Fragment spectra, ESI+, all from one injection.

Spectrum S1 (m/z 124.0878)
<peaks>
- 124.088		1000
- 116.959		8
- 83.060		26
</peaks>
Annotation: Composition C6H10N3+; not identified further. A better scan would help confirm this. tR 7.5 min.
Annotated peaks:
- 83.060 C4H7N2+ loss of C2H3N
- 124.088 precursor

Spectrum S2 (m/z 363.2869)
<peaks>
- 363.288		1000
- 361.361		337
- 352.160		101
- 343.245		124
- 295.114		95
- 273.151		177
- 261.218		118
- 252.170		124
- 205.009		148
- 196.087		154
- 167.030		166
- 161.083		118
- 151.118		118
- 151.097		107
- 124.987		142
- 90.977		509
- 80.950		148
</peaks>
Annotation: Ion formula probably C21H40NaO3+. This ion alone may not settle the call. tR 7.6 min.

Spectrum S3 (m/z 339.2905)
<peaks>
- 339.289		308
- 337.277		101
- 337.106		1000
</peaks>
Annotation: Ion formula probably C21H39O3+. A better scan would help confirm this. Some main peaks are unassigned, so the spectrum may be mixed. tR 7.4 min.

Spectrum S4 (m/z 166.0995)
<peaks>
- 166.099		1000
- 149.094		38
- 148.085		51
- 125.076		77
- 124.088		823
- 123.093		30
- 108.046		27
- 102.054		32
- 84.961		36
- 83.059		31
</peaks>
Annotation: C8H12N3O+; most likely C8H11N3O as [M+H]+. No structure assigned. tR 7.7 min.
Annotated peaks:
- 124.088 C6H10N3+ loss of C2H2O
- 166.099 precursor
Structure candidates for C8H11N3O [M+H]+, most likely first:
- CC(=O)Nc1ccc(C)c(N)n1 (in silico): 0.08
- N-(2,4-diaminophenyl)acetamide, CC(=O)Nc1ccc(N)cc1N: 0.08
- CC(=O)Nc1nc(N)ccc1C (in silico): 0.04
- CC(=O)Nc1cc(C)cc(N)n1 (in silico): 0.04
- other: 0.76

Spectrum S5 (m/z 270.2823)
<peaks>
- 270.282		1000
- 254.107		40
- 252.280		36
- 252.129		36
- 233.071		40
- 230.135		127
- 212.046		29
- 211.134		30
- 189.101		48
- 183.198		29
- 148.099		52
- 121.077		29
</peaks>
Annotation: Composition C17H36NO+; not identified further. A better scan would help confirm this. tR 8.0 min.

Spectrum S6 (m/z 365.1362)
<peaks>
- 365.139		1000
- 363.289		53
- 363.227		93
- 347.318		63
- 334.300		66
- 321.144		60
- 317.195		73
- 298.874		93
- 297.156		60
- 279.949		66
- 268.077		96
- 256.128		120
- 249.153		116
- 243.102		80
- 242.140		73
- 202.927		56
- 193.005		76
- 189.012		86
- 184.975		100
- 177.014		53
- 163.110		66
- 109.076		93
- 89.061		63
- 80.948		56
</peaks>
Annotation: Composition C20H22NaO5+; not identified further. This ion alone may not settle the call. tR 7.4 min.

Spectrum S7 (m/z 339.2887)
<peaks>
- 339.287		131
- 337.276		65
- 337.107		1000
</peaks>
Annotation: Ion formula probably C21H39O3+. A better scan would help confirm this. Some main peaks are unassigned, so the spectrum may be mixed. tR 7.4 min.

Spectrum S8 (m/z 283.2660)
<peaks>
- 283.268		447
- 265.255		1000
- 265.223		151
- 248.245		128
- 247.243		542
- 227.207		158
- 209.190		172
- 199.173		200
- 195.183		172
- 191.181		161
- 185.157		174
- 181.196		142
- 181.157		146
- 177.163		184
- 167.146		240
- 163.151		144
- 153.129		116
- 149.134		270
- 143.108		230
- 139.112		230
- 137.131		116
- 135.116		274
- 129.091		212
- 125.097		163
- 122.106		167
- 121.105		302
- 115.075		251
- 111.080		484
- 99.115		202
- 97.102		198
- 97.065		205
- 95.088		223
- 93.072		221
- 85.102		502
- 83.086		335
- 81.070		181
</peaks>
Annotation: Probably FA 18:1, C18H34O2, as [M+H]+. tR 7.6 min.
Annotated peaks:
- 81.070 C6H9+
- 83.086 C6H11+
- 85.102 C6H13+ loss of C12H22O2
- 95.088 C7H11+ loss of C11H24O2
- 97.065 C6H9O+ loss of C12H26O
- 97.102 C7H13+ loss of C11H22O2
- 99.115 C7H15+ loss of C11H20O2
- 111.080 C7H11O+ loss of C11H24O
- 115.075 C6H11O2+ loss of C12H24
- 125.097 C8H13O+ loss of C10H22O
- 129.091 C7H13O2+ loss of C11H22
- 135.116 C10H15+ loss of C8H20O2
- 137.131 C10H17+ loss of C8H18O2
- 139.112 C9H15O+ loss of C9H20O
- 143.108 C8H15O2+ loss of C10H20
- 149.134 C11H17+ loss of C7H18O2
- 153.129 C10H17O+ loss of C8H18O
- 181.157 C12H21O+ loss of C6H14O
- 181.196 C13H25+ loss of C5H10O2
- 209.190 C14H25O+ loss of C4H10O
- 247.243 C18H31+ loss of 2 H2O
- 265.255 C18H33O+ loss of H2O

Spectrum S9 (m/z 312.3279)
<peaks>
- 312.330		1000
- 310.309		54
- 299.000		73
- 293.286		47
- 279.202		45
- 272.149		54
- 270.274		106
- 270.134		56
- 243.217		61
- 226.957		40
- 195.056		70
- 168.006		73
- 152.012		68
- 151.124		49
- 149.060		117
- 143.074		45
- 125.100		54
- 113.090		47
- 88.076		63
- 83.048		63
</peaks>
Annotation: Ion formula probably C20H42NO+. A better scan would help confirm this. tR 7.9 min.

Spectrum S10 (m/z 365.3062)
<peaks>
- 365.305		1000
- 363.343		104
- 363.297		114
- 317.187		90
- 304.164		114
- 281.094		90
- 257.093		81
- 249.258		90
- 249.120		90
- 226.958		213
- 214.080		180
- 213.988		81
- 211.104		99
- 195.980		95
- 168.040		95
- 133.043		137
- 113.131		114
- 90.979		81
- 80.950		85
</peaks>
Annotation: Ion formula probably C21H42NaO3+. This ion alone may not settle the call. tR 8.0 min.

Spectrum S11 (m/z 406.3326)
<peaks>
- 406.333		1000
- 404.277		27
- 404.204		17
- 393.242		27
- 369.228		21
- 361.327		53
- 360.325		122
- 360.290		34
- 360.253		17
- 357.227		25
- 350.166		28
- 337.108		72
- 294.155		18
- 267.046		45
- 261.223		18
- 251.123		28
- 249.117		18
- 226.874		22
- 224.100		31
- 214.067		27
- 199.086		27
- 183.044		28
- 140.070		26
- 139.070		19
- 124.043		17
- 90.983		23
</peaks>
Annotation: Ion formula probably C25H44NO3+. tR 7.6 min.

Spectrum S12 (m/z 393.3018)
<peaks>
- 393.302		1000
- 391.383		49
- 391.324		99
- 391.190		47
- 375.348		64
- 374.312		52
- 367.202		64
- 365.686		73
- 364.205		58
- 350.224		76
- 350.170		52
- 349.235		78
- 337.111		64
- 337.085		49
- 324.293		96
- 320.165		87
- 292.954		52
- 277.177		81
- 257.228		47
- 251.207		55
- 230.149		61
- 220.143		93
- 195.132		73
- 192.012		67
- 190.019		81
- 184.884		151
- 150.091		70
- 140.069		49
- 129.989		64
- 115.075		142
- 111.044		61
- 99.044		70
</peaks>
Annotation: Ion formula probably C24H41O4+. A better scan would help confirm this. tR 7.7 min.

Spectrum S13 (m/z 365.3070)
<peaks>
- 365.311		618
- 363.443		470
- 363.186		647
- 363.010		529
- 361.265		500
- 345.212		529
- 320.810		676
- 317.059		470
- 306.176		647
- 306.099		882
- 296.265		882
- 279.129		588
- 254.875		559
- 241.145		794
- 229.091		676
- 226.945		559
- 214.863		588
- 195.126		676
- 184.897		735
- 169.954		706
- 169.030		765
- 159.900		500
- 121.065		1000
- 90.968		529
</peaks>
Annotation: Ion formula probably C21H42NaO3+. This ion alone may not settle the call. tR 8.0 min.

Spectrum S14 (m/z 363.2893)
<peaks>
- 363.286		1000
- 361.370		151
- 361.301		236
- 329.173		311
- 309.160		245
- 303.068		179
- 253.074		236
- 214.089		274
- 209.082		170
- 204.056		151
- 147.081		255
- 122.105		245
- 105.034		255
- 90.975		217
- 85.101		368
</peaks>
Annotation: Ion formula probably C21H40NaO3+. This ion alone may not settle the call. Some main peaks are unassigned, so the spectrum may be mixed. tR 7.5 min.

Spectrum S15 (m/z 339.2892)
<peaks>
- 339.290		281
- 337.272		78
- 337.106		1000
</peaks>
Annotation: Ion formula probably C21H39O3+. A better scan would help confirm this. Some main peaks are unassigned, so the spectrum may be mixed. tR 7.4 min.

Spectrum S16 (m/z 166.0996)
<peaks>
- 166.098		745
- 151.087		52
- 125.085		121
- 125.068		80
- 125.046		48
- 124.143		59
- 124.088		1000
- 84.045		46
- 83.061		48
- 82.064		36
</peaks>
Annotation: C8H12N3O+; most likely C8H11N3O as [M+H]+. No structure assigned. tR 7.6 min.
Annotated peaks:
- 83.061 C4H7N2+ loss of C4H5NO
- 84.045 C4H6NO+ loss of C4H6N2
- 124.088 C6H10N3+ loss of C2H2O
- 166.098 precursor
Structure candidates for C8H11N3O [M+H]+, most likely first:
- N-(2,4-diaminophenyl)acetamide, CC(=O)Nc1ccc(N)cc1N: 0.06
- CC(=O)Nc1ccc(C)c(N)n1 (in silico): 0.05
- CC(=O)Nc1nc(N)ccc1C (in silico): 0.04
- CC(=O)Nc1cc(C)cc(N)n1 (in silico): 0.04
- other: 0.81

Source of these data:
Species: Homo sapiens
Acquired on: impact
Sample metadata: time: day 24; material: feces; clinical group: healthy; extract: ethanol-water (9:1); method: C18 reverse phase, ESI positive, Maxis Impact HD
Dataset: Malawi Legume Study
